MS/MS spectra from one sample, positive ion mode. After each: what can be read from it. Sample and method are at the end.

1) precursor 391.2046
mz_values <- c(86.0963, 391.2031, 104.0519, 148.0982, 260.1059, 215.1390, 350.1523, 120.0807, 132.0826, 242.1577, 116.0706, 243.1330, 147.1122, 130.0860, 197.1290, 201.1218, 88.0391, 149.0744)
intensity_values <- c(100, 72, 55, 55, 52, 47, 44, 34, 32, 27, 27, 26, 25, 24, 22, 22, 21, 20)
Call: By mass alone: 116.0706 C5H10NO2+, 88.0391 C3H6NO2+, 86.0963 C5H12N+. Commonly read as 86.0963 (leucine or isoleucine immonium), though other structures fit. Retention time: 142 s.

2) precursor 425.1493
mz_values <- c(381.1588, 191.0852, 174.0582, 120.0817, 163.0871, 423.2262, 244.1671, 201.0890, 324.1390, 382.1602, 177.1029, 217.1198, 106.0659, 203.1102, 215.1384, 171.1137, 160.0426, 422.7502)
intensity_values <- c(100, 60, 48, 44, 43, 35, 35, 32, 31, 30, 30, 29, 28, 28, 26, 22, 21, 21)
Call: C18H25N4O6S+; most likely C18H24N4O6S as [M+H]+. No structure assigned. A better scan would help confirm this. Confidence 0.80. Retention time: 124 s.
Annotated peaks: m/z 106.0659 C7H8N+; m/z 120.0817 C8H10N+; m/z 160.0426 C6H10NO2S+; m/z 163.0871 C9H11N2O+; m/z 171.1137 C8H15N2O2+; m/z 174.0582 C7H12NO2S+; m/z 177.1029 C10H13N2O+; m/z 203.1102 C10H19O2S+; m/z 215.1384 C10H19N2O3+; m/z 324.1390 C15H22N3O3S+; m/z 381.1588 C17H25N4O4S+ (loss of CO2)

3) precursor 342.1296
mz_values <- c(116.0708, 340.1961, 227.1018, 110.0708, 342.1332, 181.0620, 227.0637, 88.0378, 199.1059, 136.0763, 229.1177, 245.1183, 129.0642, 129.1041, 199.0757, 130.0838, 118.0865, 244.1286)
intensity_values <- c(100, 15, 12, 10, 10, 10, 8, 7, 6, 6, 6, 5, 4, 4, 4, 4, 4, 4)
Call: Ion formula probably C14H20N3O7+. Confidence 0.53. Retention time: 94 s.
Ranked candidates: 9% Glu-Asp-Pro, NC(CCC(=O)O)C(=O)NC(CC(=O)O)C(=O)N1CCCC1C(=O)O as [M+H-H2O]+; 3% O=C(O)CC(NC(=O)C1CCC(=O)N1)C(=O)N1CCCC1C(=O)O as [M+H]+ (in silico); 88% other
Annotated peaks: m/z 88.0378 C3H6NO2+; m/z 110.0708 C5H8N3+; m/z 116.0708 C5H10NO2+; m/z 129.0642 C5H9N2O2+; m/z 136.0763 C8H10NO+; m/z 181.0620 C8H9N2O3+; m/z 199.0757 C13H11O2+; m/z 199.1059 C9H15N2O3+; m/z 227.0637 C9H11N2O5+; m/z 227.1018 C10H15N2O4+; m/z 229.1177 C10H17N2O4+; m/z 342.1332 C14H20N3O7+ (precursor)

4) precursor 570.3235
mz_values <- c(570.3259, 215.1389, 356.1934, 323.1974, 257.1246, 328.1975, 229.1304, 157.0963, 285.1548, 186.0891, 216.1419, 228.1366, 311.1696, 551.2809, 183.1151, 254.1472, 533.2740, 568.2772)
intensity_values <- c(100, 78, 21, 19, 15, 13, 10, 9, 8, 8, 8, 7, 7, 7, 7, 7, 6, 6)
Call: Ion formula probably C25H44N7O8+. Confidence 0.71. Retention time: 126 s.
Annotated peaks: m/z 157.0963 C7H13N2O2+; m/z 183.1151 C14H15+; m/z 215.1389 C10H19N2O3+; m/z 229.1304 C9H17N4O3+; m/z 356.1934 C15H26N5O5+; m/z 570.3259 C25H44N7O8+ (precursor)

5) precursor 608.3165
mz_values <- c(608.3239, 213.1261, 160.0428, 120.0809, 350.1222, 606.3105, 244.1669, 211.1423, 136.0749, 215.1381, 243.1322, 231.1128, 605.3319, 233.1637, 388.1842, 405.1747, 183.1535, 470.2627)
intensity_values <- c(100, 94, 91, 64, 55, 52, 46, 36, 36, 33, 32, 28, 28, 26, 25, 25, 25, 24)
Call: By mass alone: 120.0809 C8H10N+. Commonly read as 120.0809 (phenylalanine immonium), though other structures fit. Retention time: 178 s.

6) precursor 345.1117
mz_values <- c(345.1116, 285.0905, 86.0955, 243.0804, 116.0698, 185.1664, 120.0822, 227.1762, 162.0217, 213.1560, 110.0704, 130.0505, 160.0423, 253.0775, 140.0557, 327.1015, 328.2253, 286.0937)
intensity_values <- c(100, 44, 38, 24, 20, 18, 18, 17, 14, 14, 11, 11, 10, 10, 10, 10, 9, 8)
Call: Ion formula probably C14H21N2O6S+. Confidence 0.56. Retention time: 178 s.
Annotated peaks: m/z 86.0955 C5H12N+; m/z 116.0698 C5H10NO2+; m/z 120.0822 C8H10N+; m/z 130.0505 C5H8NO3+; m/z 140.0557 C3H10NO5+; m/z 160.0423 C6H10NO2S+; m/z 162.0217 C5H8NO3S+; m/z 243.0804 C10H15N2O3S+; m/z 285.0905 C12H17N2O4S+ (loss of C2H4O2); m/z 327.1015 C14H19N2O5S+ (loss of H2O); m/z 345.1116 C14H21N2O6S+ (precursor)

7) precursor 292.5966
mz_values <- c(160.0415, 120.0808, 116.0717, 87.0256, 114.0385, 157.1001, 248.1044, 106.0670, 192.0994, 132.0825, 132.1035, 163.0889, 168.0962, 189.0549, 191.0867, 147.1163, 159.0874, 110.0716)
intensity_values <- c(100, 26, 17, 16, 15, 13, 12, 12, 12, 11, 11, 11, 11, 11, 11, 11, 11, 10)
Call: No annotation. Retention time: 191 s.

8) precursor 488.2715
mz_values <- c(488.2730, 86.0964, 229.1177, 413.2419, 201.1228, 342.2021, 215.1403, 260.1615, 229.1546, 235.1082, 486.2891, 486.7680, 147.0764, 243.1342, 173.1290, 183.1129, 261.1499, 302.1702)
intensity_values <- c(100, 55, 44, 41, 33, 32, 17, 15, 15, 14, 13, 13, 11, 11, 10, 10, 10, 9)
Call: Ion formula probably C21H38N5O8+. The call may need more than this one scan. Confidence 0.64. Retention time: 146 s.
Annotated peaks: m/z 86.0964 C5H12N+; m/z 147.0764 C5H11N2O3+; m/z 173.1290 C8H17N2O2+; m/z 183.1129 C9H15N2O2+; m/z 201.1228 C9H17N2O3+; m/z 215.1403 C10H19N2O3+; m/z 229.1177 C10H17N2O4+; m/z 229.1546 C11H21N2O3+; m/z 235.1082 C12H15N2O3+; m/z 243.1342 C11H19N2O4+; m/z 261.1499 C16H21O3+; m/z 302.1702 C13H24N3O5+; m/z 342.2021 C16H28N3O5+; m/z 413.2419 C19H33N4O6+ (loss of C2H5NO2); m/z 488.2730 C21H38N5O8+ (precursor)

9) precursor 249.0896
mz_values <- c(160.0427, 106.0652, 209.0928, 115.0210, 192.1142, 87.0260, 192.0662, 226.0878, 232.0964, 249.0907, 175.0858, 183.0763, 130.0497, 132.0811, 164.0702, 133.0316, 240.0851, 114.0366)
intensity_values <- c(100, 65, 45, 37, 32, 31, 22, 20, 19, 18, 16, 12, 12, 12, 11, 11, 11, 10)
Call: By mass alone: 132.0811 C9H10N+, 106.0652 C7H8N+. Retention time: 129 s.

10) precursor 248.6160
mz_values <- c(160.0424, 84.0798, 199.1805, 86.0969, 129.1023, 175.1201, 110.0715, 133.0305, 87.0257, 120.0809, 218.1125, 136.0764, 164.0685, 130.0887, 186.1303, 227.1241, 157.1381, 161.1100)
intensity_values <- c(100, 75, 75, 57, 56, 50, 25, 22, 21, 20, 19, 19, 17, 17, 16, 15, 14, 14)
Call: Not annotated. Retention time: 109 s.

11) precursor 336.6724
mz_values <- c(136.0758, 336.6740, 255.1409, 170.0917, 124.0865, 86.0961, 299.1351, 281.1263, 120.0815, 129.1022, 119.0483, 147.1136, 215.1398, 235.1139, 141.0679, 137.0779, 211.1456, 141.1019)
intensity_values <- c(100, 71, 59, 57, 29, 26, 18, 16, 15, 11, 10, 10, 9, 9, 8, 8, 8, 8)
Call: By mass alone: 86.0961 C5H12N+. Commonly read as 86.0961 (leucine or isoleucine immonium), though other structures fit. Retention time: 119 s.

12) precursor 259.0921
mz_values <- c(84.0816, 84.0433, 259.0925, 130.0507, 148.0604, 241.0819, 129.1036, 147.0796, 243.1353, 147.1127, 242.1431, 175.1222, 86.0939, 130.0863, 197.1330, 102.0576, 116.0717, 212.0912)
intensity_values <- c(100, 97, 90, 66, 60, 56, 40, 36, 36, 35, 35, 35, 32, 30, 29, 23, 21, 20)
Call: Ion formula probably C10H15N2O6+. Likely class: Carboxylic acids and derivatives. Confidence 0.84. Retention time: 49 s.
Annotated peaks: m/z 84.0433 C4H6NO+; m/z 84.0816 C5H10N+; m/z 116.0717 C5H10NO2+; m/z 129.1036 C6H13N2O+; m/z 130.0507 C5H8NO3+; m/z 130.0863 C6H12NO2+; m/z 148.0604 C5H10NO4+; m/z 241.0819 C10H13N2O5+ (loss of H2O); m/z 259.0925 C10H15N2O6+ (precursor)

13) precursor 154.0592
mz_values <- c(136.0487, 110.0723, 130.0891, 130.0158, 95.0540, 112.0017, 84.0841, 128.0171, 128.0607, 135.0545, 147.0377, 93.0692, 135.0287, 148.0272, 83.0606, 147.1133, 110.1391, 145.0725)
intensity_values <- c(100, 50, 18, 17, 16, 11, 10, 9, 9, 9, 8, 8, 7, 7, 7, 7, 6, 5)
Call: Precursor loses H2O to 136.0487. By mass alone: 83.0606 C4H7N2+. Retention time: 17 s.

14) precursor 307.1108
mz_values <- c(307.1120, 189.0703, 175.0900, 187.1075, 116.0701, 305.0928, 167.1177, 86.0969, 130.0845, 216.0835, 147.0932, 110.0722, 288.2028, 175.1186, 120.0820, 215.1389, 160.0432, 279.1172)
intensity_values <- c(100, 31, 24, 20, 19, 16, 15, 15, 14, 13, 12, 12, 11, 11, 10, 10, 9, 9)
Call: C15H19N2O3S+; most likely C15H18N2O3S as [M+H]+. No structure assigned. A better scan would help confirm this. Confidence 0.91. Retention time: 116 s.
Annotated peaks: m/z 86.0969 C5H12N+; m/z 116.0701 C5H10NO2+; m/z 120.0820 C8H10N+; m/z 130.0845 C6H12NO2+; m/z 160.0432 C6H10NO2S+; m/z 167.1177 C9H15N2O+; m/z 175.0900 C7H15N2OS+; m/z 187.1075 C8H15N2O3+; m/z 189.0703 C7H13N2O2S+; m/z 216.0835 C13H14NS+ (loss of C2H5NO3); m/z 279.1172 C14H19N2O2S+ (loss of CO); m/z 307.1120 C15H19N2O3S+ (precursor)

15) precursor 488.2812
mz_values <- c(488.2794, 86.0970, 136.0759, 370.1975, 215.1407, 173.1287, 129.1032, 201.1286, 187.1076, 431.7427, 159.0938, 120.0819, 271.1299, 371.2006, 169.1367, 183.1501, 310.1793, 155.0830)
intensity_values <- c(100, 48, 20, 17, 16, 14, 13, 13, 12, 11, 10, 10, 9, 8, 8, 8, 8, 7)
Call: By mass alone: 86.0970 C5H12N+. Commonly read as 86.0970 (leucine or isoleucine immonium), though other structures fit. Retention time: 176 s.

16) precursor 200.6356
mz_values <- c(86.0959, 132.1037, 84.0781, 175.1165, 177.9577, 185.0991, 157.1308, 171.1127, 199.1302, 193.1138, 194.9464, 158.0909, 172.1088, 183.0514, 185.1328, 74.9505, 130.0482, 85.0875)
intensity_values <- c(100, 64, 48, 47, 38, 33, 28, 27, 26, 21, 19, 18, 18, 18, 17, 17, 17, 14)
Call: Unknown. Retention time: 64 s.

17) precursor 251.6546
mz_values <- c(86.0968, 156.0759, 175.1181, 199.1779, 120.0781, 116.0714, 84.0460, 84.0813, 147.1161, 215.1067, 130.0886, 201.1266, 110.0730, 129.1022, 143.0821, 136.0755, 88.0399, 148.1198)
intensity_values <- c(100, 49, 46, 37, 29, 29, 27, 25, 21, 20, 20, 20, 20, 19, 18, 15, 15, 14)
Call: Not annotated. Retention time: 111 s.

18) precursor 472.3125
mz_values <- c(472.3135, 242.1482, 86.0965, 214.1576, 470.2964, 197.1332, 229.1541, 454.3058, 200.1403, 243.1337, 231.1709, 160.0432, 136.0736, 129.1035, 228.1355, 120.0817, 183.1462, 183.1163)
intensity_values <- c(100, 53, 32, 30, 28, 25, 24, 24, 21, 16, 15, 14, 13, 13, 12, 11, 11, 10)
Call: Ion formula probably C22H42N5O6+. The call may need more than this one scan. Confidence 0.65. Retention time: 172 s.
Annotated peaks: m/z 86.0965 C5H12N+; m/z 120.0817 C8H10N+; m/z 129.1035 C6H13N2O+; m/z 183.1163 C14H15+; m/z 197.1332 C15H17+; m/z 200.1403 C9H18N3O2+; m/z 214.1576 C15H20N+; m/z 229.1541 C11H21N2O3+; m/z 231.1709 C11H23N2O3+; m/z 243.1337 C11H19N2O4+; m/z 454.3058 C22H40N5O5+ (loss of H2O); m/z 472.3135 C22H42N5O6+ (precursor)

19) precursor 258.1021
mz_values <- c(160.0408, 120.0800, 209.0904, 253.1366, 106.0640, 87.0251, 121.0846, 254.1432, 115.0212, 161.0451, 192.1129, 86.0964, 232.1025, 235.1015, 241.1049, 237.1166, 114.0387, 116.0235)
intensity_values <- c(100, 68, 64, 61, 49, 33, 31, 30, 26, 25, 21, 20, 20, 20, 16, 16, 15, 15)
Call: By mass alone: 86.0964 C5H12N+. Commonly read as 86.0964 (leucine or isoleucine immonium), though other structures fit. Retention time: 200 s.

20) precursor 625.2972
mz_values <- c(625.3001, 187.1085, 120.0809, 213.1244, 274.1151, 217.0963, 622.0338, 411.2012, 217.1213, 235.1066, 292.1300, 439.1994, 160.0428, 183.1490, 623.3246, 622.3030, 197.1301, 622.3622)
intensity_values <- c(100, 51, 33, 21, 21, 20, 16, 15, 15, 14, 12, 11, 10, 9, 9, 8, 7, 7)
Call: Ion formula probably C31H41N6O8+. A better scan would help confirm this. Confidence 0.74. Retention time: 180 s.
Annotated peaks: m/z 120.0809 C8H10N+; m/z 183.1490 C10H19N2O+; m/z 187.1085 C8H15N2O3+; m/z 197.1301 C10H17N2O2+; m/z 213.1244 C10H17N2O3+; m/z 217.0963 C12H13N2O2+; m/z 235.1066 C12H15N2O3+; m/z 274.1151 C9H16N5O5+; m/z 625.3001 C31H41N6O8+ (precursor)

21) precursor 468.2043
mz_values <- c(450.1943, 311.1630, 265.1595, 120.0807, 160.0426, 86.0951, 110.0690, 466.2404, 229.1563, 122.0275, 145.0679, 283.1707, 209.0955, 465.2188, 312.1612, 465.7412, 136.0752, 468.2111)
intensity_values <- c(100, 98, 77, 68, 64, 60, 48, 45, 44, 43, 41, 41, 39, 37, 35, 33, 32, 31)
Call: Precursor loses H2O to 450.1943. By mass alone: 86.0951 C5H12N+. Commonly read as 86.0951 (leucine or isoleucine immonium), though other structures fit. Retention time: 183 s.

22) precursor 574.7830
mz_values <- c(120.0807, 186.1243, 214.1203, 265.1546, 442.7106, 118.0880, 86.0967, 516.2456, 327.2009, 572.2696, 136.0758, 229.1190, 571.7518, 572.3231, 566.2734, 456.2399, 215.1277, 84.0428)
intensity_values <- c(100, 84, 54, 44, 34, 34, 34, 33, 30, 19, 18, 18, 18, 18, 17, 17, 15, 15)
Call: By mass alone: 86.0967 C5H12N+. Commonly read as 86.0967 (leucine or isoleucine immonium), though other structures fit. Retention time: 190 s.

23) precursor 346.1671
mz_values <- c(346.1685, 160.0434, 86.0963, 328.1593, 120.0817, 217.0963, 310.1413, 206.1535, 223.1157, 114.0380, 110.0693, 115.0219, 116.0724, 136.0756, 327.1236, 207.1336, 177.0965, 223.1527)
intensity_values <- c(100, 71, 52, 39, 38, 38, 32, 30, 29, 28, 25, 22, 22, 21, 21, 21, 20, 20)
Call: By mass alone: 86.0963 C5H12N+. Commonly read as 86.0963 (leucine or isoleucine immonium), though other structures fit. Retention time: 194 s.

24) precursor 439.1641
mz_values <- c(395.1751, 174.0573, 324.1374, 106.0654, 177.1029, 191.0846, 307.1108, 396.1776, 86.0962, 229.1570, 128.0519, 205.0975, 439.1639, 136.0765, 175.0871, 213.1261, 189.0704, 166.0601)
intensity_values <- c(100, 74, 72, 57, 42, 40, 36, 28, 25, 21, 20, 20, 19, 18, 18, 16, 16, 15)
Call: C19H27N4O6S+; most likely C19H26N4O6S as [M+H]+. No structure assigned. Confidence 0.85. Retention time: 135 s.
Annotated peaks: m/z 86.0962 C5H12N+; m/z 106.0654 C7H8N+; m/z 128.0519 C6H10NS+; m/z 136.0765 C8H10NO+; m/z 166.0601 C7H8N3O2+; m/z 174.0573 C7H12NO2S+; m/z 175.0871 C10H11N2O+; m/z 177.1029 C10H13N2O+; m/z 205.0975 C11H13N2O2+; m/z 213.1261 C15H17O+; m/z 307.1108 C15H19N2O3S+; m/z 395.1751 C18H27N4O4S+ (loss of CO2); m/z 439.1639 C19H27N4O6S+ (precursor)

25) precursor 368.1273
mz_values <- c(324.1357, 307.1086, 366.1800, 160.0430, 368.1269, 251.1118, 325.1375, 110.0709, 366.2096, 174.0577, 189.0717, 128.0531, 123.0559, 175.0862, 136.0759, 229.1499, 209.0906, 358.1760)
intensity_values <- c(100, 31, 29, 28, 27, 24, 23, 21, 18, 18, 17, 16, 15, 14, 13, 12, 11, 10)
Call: Tentatively CC1(C)SC(C(NC(=O)C(N)c2ccccc2)C(=O)O)NC1C(=O)O or a related isomer (C16H21N3O5S, [M+H]+). Confidence 0.50. Retention time: 98 s.
Ranked candidates for C16H21N3O5S [M+H]+: 37% CC1(C)SC(C(NC(=O)C(N)c2ccccc2)C(=O)O)NC1C(=O)O; 9% CC(C)(S)C(NC=C(NC(=O)C(N)c1ccccc1)C(=O)O)C(=O)O; 4% CC1(C)SC(C(NC(=O)C(N)c2ccccc2)C2OO2)NC1C(=O)O; 50% other
Annotated peaks: m/z 110.0709 C5H8N3+; m/z 123.0559 C6H7N2O+; m/z 128.0531 C6H10NS+; m/z 136.0759 C8H10NO+; m/z 160.0430 C6H10NO2S+; m/z 174.0577 C7H12NO2S+; m/z 175.0862 C10H11N2O+; m/z 209.0906 C10H13N2O3+; m/z 251.1118 C14H19O2S+; m/z 307.1086 C15H19N2O3S+ (loss of CH3NO2); m/z 324.1357 C15H22N3O3S+ (loss of CO2); m/z 368.1269 C16H22N3O5S+ (precursor)

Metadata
Organism or sample type: Mus musculus
Acquired on: maXis
Preparation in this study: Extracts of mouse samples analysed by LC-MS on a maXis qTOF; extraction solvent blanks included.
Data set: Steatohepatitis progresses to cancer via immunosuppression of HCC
